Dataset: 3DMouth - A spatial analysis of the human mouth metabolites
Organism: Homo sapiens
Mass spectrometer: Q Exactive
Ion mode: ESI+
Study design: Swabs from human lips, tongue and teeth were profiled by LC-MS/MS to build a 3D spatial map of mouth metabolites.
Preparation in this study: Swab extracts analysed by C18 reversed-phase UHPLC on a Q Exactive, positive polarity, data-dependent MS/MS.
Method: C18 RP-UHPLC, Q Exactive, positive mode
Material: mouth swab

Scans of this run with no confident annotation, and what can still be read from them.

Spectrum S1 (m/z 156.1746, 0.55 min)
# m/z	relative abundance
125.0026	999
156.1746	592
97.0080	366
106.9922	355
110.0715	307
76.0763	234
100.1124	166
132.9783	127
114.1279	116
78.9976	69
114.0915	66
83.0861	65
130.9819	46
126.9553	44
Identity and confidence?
Composition C10H22N+; not identified further. Much of the strong signal is not assigned to this ion.

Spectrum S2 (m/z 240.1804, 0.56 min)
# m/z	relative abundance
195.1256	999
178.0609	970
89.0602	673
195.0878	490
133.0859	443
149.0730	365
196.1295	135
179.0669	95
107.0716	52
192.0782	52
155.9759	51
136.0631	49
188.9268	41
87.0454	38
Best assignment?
Best ion formula, uncertain: C10H26NO5+. Much of the strong signal is not assigned to this ion.

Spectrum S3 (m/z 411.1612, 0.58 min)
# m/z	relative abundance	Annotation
411.1621	999	C18H28NaO9+ precursor
217.0695	533	C7H14NaO6+
136.0636	81
218.0753	70
312.2431	14
278.9937	13
96.9689	12
105.8664	12
Best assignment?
[M+Na]+ of C18H28O9; best candidate, uncertain: 1,4,7,14,17-pentaoxacyclotricosane-8,13,18,23-tetrone, O=C1CCCCC(=O)OCCOC(=O)CCCCC(=O)OCCOCCO1. This ion alone may not settle the call.
